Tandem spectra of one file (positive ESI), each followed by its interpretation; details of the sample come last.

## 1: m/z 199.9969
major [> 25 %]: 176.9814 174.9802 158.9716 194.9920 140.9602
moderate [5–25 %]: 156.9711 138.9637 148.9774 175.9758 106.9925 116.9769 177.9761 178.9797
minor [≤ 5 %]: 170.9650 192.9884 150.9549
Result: Likely inorganic or metal-containing ion. Eluted at 1 s.

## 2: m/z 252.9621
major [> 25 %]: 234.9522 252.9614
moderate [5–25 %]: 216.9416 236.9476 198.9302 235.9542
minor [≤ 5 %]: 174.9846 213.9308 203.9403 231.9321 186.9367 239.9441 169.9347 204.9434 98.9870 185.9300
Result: Likely inorganic or metal-containing ion. Eluted at 6 s.

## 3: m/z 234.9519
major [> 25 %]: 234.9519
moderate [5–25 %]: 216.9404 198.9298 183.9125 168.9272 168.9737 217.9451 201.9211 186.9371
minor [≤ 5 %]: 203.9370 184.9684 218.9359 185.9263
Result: Likely inorganic or metal-containing ion. A better scan would help confirm this. Eluted at 8 s.

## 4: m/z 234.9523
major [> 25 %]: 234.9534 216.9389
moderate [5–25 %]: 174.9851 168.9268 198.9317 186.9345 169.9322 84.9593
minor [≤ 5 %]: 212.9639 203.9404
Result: Likely inorganic or metal-containing ion. Eluted at 9 s.

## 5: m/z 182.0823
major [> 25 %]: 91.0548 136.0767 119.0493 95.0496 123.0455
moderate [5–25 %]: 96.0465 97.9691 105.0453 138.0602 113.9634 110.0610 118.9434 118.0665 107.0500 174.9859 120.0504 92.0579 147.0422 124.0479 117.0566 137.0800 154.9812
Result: [M+H]+ of C9H11NO3, probably Tyrosine, NC(Cc1ccc(O)cc1)C(=O)O. Likely class: Carboxylic acids and derivatives. Eluted at 21 s.
Peak formulas, by exact mass: 91.0548 C7H7+ benzyl/tropylium | 95.0496 C6H7O+ | 107.0500 C7H7O+ hydroxybenzyl | 110.0610 C6H8NO+ | 118.0665 C8H8N+ | 119.0493 C8H7O+ | 123.0455 C7H7O2+ | 136.0767 C8H10NO+ tyrosine immonium
Structure candidates for C9H11NO3 [M+H]+, most likely first: Tyrosine, NC(Cc1ccc(O)cc1)C(=O)O: 86% | other: 14%

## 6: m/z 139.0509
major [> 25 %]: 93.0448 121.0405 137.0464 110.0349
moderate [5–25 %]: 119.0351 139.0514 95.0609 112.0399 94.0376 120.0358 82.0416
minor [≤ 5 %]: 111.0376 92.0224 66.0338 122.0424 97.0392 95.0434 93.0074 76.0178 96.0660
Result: [M+H]+ of C6H6N2O2, probably Urocanic acid, O=C(O)C=Cc1cnc[nH]1. Likely class: Azoles. Eluted at 24 s.
Peak formulas, by exact mass: 66.0338 C4H4N+ | 93.0448 C5H5N2+ | 95.0609 C5H7N2+ | 112.0399 C5H6NO2+ | 121.0405 C6H5N2O+
Structure candidates for C6H6N2O2 [M+H]+, most likely first: Urocanic acid, O=C(O)C=Cc1cnc[nH]1: 83% | 2-(1H-pyrimidin-6-ylidene)acetic acid, O=C(O)C=C1C=CN=CN1: 6% | other: 11%

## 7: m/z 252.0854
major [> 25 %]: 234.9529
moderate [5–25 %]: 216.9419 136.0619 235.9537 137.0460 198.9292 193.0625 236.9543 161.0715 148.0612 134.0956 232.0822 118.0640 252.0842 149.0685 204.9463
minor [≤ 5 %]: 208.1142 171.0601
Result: Ion formula probably C10H15NNaO5+. This ion alone may not settle the call. Some main peaks are unassigned, so the spectrum may be mixed. Eluted at 39 s.

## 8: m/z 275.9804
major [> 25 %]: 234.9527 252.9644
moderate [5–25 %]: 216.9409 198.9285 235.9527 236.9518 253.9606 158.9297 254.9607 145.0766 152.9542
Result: Likely inorganic or metal-containing ion. Eluted at 44 s.

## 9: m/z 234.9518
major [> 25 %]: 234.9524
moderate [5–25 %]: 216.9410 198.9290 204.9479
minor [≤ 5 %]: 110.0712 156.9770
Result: Likely inorganic or metal-containing ion. Eluted at 47 s.

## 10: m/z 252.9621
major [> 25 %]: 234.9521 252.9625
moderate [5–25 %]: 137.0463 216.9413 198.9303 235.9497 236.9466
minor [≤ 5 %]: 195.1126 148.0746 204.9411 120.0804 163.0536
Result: Likely inorganic or metal-containing ion. Eluted at 51 s.

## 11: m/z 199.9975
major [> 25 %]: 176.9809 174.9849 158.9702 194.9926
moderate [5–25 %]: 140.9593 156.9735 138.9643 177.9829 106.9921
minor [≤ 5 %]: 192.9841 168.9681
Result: Likely inorganic or metal-containing ion. Eluted at 52 s.

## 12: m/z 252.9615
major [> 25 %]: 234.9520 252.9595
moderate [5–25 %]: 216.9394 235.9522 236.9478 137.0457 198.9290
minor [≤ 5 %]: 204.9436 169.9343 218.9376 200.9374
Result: Likely inorganic or metal-containing ion. Eluted at 52 s.

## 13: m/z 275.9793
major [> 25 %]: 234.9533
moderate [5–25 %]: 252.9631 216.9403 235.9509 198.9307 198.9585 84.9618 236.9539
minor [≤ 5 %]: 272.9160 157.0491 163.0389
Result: Likely inorganic or metal-containing ion. Eluted at 54 s.

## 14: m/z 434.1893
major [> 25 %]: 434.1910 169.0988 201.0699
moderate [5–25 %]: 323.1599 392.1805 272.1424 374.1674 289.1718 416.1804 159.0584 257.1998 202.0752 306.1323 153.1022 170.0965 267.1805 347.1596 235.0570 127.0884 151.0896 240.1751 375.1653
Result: Likely formula C17H31N5O4S2 ([M+H]+, ion C17H32N5O4S2+). Likely class: Carboxylic acids and derivatives. Eluted at 56 s.
Peak formulas, by exact mass: 153.1022 C8H13N2O+ | 169.0988 C8H13N2O2+ | 170.0965 C12H12N+ | 289.1718 C12H25N4O2S+ | 306.1323 C12H24N3O2S2+ | 347.1596 C14H27N4O2S2+ | 374.1674 C15H28N5O2S2+ | 375.1653 C16H29N3O3S2+• | 392.1805 C15H30N5O3S2+ | 416.1804 C17H30N5O3S2+ | 434.1910 C17H32N5O4S2+ precursor

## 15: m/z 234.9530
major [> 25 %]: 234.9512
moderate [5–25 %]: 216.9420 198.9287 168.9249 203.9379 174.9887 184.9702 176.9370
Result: Likely inorganic or metal-containing ion. Eluted at 57 s.

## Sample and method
Species: Mus musculus
Mass spectrometer: maXis
Preparation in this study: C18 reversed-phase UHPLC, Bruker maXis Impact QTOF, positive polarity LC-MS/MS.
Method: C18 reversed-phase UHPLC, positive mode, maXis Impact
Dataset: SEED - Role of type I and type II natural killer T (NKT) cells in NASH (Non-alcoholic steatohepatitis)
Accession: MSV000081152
